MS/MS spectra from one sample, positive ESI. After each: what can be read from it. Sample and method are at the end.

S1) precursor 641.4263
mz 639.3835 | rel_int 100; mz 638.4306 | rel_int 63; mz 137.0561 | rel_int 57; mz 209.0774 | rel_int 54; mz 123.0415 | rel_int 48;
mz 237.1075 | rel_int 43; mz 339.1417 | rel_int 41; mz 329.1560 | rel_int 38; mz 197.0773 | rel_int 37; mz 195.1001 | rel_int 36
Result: Ion formula probably C35H61O10+. This ion alone may not settle the call. Much of the strong signal is not assigned to this ion. It comes off at 409 s.

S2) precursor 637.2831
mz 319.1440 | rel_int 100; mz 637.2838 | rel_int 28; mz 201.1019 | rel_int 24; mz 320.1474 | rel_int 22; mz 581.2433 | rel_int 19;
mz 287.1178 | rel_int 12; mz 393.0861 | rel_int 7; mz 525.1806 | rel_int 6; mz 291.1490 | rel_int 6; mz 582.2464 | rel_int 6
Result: Ion formula probably C40H37N4O4+. Confidence 0.51. It comes off at 365 s.

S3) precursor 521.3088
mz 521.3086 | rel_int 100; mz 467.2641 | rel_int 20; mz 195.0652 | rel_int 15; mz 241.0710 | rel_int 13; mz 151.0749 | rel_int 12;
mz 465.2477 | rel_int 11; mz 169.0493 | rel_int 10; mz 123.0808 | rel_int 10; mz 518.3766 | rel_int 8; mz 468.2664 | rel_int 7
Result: C27H46NaO8+; most likely C27H46O8 as [M+Na]+. No structure assigned. A better scan would help confirm this. Confidence 0.75. It comes off at 377 s.

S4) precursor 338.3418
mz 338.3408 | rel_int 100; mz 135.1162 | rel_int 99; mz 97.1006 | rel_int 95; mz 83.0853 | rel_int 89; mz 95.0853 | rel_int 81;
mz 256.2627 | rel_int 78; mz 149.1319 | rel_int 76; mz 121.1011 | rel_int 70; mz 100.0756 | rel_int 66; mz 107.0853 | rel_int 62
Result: C22H44NO+; most likely C22H43NO as [M+H]+. No structure assigned. Class: Fatty Acyls. Confidence 0.94. It comes off at 416 s.

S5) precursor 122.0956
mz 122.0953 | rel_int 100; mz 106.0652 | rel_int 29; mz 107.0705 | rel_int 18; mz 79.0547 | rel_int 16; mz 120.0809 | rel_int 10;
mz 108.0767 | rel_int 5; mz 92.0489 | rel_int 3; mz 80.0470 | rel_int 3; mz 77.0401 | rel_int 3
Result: C8H12N+; most likely C8H11N as [M+H]+. No structure assigned. Confidence 0.88. It comes off at 391 s.
Possible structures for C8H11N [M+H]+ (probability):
- 2,4,6-Trimethylpyridine, Cc1cc(C)nc(C)c1 21%
- 3,5-Xylidine, Cc1cc(C)cc(N)c1 4%
- 2,3-Xylidine, Cc1cccc(N)c1C 3%
- 2,4-Dimethylaniline, Cc1ccc(N)c(C)c1 3%
- not listed 69%

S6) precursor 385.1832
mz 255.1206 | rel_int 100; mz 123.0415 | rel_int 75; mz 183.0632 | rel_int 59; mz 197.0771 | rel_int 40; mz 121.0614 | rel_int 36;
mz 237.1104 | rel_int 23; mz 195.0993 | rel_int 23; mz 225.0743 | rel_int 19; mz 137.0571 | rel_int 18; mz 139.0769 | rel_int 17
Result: Ion formula probably C17H30NaO8+. Confidence 0.60. It comes off at 410 s.

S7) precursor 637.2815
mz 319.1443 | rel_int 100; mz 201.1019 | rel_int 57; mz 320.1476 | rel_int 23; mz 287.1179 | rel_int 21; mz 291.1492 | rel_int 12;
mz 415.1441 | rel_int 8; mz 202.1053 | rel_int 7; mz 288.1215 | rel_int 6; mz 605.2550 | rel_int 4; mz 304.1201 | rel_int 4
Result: Ion formula probably C40H37N4O4+. Confidence 0.51. It comes off at 363 s.

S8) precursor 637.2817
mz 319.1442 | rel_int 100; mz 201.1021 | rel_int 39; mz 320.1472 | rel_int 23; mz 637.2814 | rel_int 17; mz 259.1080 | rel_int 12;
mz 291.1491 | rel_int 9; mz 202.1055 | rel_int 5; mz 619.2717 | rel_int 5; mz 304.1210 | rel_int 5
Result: Ion formula probably C40H37N4O4+. Confidence 0.51. It comes off at 353 s.

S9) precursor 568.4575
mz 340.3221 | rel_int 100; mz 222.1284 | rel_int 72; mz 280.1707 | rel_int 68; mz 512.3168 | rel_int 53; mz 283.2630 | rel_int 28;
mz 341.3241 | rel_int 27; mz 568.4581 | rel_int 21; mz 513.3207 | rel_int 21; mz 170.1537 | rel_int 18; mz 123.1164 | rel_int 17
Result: Ion formula probably C33H62NO6+. A better scan would help confirm this. It comes off at 342 s.

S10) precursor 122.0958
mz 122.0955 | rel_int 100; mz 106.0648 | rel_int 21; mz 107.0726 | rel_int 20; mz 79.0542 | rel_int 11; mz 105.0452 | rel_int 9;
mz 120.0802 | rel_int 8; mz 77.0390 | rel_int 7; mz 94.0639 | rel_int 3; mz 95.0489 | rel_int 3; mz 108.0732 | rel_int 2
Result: Mass differences fit C2H4 to 94.0639. C8H12N+; most likely C8H11N as [M+H]+. No structure assigned. Confidence 0.89. It comes off at 427 s.
Possible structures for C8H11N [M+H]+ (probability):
- 2,4,6-Trimethylpyridine, Cc1cc(C)nc(C)c1 21%
- 3,5-Xylidine, Cc1cc(C)cc(N)c1 4%
- 2,3-Xylidine, Cc1cccc(N)c1C 3%
- 2,4-Dimethylaniline, Cc1ccc(N)c(C)c1 3%
- not listed 69%

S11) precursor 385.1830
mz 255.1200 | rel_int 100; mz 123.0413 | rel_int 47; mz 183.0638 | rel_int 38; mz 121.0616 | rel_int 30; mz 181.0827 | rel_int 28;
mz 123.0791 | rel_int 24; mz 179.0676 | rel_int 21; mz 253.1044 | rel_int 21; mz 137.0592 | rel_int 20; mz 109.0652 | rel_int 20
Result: Fragments with one fitting formula: 109.0652 C7H9O+. Tentative formulas, best first: C17H30NaO8+ (score 0.18, explains 83%). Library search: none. It comes off at 412 s.

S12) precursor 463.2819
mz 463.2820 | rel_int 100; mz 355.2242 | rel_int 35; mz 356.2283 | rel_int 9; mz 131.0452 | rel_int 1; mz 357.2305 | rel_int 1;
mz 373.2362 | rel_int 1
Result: C28H40NaO4+; most likely C28H40O4 as [M+Na]+. No structure assigned. Confidence 0.76. It comes off at 377 s.
Possible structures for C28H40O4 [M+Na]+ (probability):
- Jiangxienone, CC(C)C(C)C=CC(C)C1CCC2C(=CC(=O)OC3(C)CCC=CC3=O)C(=O)CCC21C 48%
- not listed 52%

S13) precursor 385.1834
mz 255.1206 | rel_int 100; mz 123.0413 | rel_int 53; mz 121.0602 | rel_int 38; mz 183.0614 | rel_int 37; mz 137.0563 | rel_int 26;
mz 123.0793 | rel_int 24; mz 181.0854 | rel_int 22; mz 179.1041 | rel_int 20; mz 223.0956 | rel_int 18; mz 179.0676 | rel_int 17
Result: No confident formula. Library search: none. It comes off at 402 s.

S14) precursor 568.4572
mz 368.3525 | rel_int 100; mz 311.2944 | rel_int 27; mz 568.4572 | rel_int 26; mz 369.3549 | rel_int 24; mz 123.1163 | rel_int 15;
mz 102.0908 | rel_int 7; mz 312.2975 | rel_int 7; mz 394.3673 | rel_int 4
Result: C33H62NO6+; most likely C33H61NO6 as [M+H]+. No structure assigned. Confidence 0.85. It comes off at 338 s.
Possible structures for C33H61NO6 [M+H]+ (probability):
- CCCCCCCCCCCCCCCCCC(=O)OCCN1C(C)(C)CC(OC(=O)CCC(=O)O)CC1(C)C (in silico) 21%
- not listed 79%

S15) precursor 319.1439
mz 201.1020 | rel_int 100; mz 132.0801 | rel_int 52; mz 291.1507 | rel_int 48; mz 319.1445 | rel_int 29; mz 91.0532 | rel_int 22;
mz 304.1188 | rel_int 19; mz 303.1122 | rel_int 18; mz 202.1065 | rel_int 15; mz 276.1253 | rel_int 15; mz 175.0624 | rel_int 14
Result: C20H19N2O2+; most likely C20H18N2O2 as [M+H]+. No structure assigned. Class: Diazines. Confidence 0.89. It comes off at 368 s.
Possible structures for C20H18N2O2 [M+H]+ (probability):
- 3,6-dibenzylidene-1,4-dimethylpiperazine-2,5-dione, Cn1c(=O)c(=Cc2ccccc2)n(C)c(=O)c1=Cc1ccccc1 12%
- 3,6-dibenzylidene-5-methoxy-1-methylpyrazin-2-one, COc1nc(=Cc2ccccc2)c(=O)n(C)c1=Cc1ccccc1 (in silico) 12%
- not listed 76%

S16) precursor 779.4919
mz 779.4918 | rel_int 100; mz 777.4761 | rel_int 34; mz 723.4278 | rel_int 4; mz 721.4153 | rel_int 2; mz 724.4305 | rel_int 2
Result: Mass differences fit C4H8 to 723.4278. Ion formula probably C43H71O12+. A better scan would help confirm this. It comes off at 419 s.

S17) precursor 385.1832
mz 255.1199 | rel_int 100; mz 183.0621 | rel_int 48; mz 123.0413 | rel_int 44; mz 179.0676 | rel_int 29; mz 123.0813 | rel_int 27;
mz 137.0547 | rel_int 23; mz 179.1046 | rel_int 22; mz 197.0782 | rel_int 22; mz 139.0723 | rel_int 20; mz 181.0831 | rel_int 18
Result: Ion formula probably C17H30NaO8+. Confidence 0.60. It comes off at 404 s.

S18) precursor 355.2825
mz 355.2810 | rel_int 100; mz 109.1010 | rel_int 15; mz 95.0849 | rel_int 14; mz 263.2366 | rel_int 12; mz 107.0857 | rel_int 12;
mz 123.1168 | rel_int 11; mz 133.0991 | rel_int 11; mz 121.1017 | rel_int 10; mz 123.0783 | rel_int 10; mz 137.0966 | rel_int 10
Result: Ion formula probably C21H39O4+. Confidence 0.80. It comes off at 345 s.

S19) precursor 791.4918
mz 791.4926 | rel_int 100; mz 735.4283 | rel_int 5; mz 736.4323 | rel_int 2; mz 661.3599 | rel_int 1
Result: Mass differences fit C4H8 to 735.4283. Ion formula probably C42H72NaO12+. A better scan would help confirm this. Confidence 0.75. It comes off at 425 s.

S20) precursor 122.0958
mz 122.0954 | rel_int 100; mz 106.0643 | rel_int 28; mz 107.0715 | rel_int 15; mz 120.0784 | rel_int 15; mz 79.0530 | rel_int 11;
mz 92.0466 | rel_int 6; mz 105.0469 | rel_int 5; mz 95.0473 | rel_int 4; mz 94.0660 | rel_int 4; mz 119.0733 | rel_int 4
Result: Ion formula probably C8H12N+. A better scan would help confirm this. It comes off at 386 s.

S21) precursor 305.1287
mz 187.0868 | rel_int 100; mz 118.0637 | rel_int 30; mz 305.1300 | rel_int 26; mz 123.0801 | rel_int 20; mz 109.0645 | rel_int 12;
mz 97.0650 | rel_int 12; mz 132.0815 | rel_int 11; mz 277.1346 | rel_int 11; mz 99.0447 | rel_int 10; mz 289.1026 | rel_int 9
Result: C19H17N2O2+; most likely C19H16N2O2 as [M+H]+. No structure assigned. A better scan would help confirm this. Confidence 0.89. It comes off at 350 s.
Possible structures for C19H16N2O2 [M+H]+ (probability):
- 3,6-dibenzylidene-5-methoxypyrazin-2-one, COc1nc(=Cc2ccccc2)c(=O)[nH]c1=Cc1ccccc1 39%
- 3,6-dibenzylidene-1-methylpiperazine-2,5-dione, Cn1c(=Cc2ccccc2)c(O)nc(=Cc2ccccc2)c1=O 3%
- not listed 58%

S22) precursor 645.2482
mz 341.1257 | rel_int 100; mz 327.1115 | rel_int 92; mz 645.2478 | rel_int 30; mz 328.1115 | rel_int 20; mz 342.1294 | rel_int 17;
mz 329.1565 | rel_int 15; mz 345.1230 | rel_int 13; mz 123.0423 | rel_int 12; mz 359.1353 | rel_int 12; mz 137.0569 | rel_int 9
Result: No confident formula. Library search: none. It comes off at 351 s.

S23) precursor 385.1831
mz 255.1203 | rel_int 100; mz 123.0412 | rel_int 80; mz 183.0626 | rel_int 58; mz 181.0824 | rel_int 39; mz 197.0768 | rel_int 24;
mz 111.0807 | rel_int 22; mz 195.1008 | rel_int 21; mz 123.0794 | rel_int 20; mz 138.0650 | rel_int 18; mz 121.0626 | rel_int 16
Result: Ion formula probably C17H30NaO8+. Confidence 0.60. It comes off at 416 s.

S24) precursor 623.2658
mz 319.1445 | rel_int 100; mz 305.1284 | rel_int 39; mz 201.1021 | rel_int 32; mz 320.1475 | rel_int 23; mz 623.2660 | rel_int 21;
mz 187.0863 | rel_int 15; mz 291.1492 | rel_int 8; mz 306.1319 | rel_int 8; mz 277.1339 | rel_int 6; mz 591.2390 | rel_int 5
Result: Tentative formulas, best first: C26H43N2O15+ (score 0.39, explains 92%). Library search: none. It comes off at 361 s.

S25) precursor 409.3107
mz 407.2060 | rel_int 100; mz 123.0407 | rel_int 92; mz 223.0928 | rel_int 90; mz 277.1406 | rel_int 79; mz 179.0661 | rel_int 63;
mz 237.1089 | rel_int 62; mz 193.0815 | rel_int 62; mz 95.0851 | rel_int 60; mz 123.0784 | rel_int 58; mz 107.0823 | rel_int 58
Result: Ion formula probably C28H41O2+. A better scan would help confirm this. Much of the strong signal is not assigned to this ion. It comes off at 401 s.

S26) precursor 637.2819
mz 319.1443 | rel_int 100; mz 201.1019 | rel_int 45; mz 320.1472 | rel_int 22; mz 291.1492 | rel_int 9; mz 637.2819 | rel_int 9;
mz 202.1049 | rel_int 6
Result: Ion formula probably C40H37N4O4+. Confidence 0.51. It comes off at 367 s.

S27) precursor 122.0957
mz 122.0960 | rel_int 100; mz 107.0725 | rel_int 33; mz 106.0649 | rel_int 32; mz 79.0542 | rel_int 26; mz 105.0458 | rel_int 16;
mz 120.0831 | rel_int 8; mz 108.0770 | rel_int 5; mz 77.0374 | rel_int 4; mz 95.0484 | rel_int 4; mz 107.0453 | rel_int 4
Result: Mass differences fit C2H7N to 77.0374. C8H12N+; most likely C8H11N as [M+H]+. No structure assigned. Confidence 0.89. It comes off at 383 s.
Possible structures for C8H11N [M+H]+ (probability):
- 2,4,6-Trimethylpyridine, Cc1cc(C)nc(C)c1 21%
- 3,5-Xylidine, Cc1cc(C)cc(N)c1 4%
- 2,3-Xylidine, Cc1cccc(N)c1C 3%
- 2,4-Dimethylaniline, Cc1ccc(N)c(C)c1 3%
- not listed 69%

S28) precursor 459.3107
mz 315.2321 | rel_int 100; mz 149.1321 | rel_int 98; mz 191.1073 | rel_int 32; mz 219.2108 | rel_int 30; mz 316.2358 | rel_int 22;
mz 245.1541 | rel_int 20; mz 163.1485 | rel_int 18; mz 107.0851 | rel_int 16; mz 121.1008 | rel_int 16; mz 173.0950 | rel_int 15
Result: C28H43O5+; most likely C28H42O5 as [M+H]+. No structure assigned. Confidence 0.83. It comes off at 358 s.
Possible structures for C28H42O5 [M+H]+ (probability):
- Chaxine B, CC(C)C(C)C=CC(C)C1CCC2C(=CC(=O)OC3(C)CCC(O)CC3=O)C(=O)CCC21C 19%
- not listed 81%

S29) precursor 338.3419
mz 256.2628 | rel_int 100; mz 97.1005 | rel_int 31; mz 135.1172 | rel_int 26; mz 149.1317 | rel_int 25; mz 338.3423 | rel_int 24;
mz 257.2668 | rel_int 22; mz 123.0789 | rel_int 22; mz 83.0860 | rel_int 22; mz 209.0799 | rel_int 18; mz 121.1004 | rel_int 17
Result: C22H44NO+; most likely C22H43NO as [M+H]+. No structure assigned. Confidence 0.76. It comes off at 405 s.
Possible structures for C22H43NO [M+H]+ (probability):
- N-cyclohexylhexadecanamide, CCCCCCCCCCCCCCCC(=O)NC1CCCCC1 41%
- not listed 59%

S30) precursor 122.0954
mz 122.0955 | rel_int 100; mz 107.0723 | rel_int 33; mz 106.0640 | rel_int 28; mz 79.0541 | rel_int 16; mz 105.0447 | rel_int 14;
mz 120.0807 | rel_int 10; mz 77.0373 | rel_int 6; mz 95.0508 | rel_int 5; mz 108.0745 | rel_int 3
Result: Mass differences fit C2H7N to 77.0373. C8H12N+; most likely C8H11N as [M+H]+. No structure assigned. Confidence 0.89. It comes off at 389 s.
Possible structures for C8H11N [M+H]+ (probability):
- 2,4,6-Trimethylpyridine, Cc1cc(C)nc(C)c1 21%
- 3,5-Xylidine, Cc1cc(C)cc(N)c1 4%
- 2,3-Xylidine, Cc1cccc(N)c1C 3%
- 2,4-Dimethylaniline, Cc1ccc(N)c(C)c1 3%
- not listed 69%

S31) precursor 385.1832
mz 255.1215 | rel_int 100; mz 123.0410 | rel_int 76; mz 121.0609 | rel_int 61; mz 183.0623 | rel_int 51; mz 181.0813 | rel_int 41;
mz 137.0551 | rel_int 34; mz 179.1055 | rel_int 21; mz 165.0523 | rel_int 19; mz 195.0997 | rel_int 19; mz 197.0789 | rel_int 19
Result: No confident formula. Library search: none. It comes off at 414 s.

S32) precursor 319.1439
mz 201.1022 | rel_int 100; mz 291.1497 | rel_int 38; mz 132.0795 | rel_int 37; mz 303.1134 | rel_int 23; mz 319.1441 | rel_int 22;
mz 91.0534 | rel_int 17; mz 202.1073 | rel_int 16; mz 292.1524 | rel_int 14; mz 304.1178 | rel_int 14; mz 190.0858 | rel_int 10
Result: C20H19N2O2+; most likely C20H18N2O2 as [M+H]+. No structure assigned. Class: Diazines. Confidence 0.90. It comes off at 356 s.
Possible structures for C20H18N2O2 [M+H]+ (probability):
- 3,6-dibenzylidene-1,4-dimethylpiperazine-2,5-dione, Cn1c(=O)c(=Cc2ccccc2)n(C)c(=O)c1=Cc1ccccc1 12%
- 3,6-dibenzylidene-5-methoxy-1-methylpyrazin-2-one, COc1nc(=Cc2ccccc2)c(=O)n(C)c1=Cc1ccccc1 (in silico) 12%
- not listed 76%

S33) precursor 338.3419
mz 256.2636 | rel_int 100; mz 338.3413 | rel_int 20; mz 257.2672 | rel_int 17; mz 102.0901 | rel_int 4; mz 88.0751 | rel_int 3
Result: [M+H]+ of C22H43NO; probably N-cyclohexylhexadecanamide, CCCCCCCCCCCCCCCC(=O)NC1CCCCC1 or a near isomer. Class: Fatty Acyls. Confidence 0.74. It comes off at 403 s.
Possible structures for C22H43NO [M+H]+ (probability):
- N-cyclohexylhexadecanamide, CCCCCCCCCCCCCCCC(=O)NC1CCCCC1 74%
- not listed 26%

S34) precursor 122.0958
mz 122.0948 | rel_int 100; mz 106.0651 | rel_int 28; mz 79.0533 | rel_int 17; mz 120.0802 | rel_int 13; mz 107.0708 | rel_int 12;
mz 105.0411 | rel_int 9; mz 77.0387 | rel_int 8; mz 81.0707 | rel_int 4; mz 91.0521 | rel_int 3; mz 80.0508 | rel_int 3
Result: Mass differences fit C2H7N to 77.0387. C8H12N+; most likely C8H11N as [M+H]+. No structure assigned. Confidence 0.89. It comes off at 392 s.
Possible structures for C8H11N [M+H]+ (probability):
- 2,4,6-Trimethylpyridine, Cc1cc(C)nc(C)c1 21%
- 3,5-Xylidine, Cc1cc(C)cc(N)c1 4%
- 2,3-Xylidine, Cc1cccc(N)c1C 3%
- 2,4-Dimethylaniline, Cc1ccc(N)c(C)c1 3%
- not listed 69%

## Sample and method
Source: Penicillium expansum
Instrument: impact HD
Preparation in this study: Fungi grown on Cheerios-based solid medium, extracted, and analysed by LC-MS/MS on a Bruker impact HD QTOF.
Material: fungal culture extract
Medium: Cheerios-based medium
Dataset: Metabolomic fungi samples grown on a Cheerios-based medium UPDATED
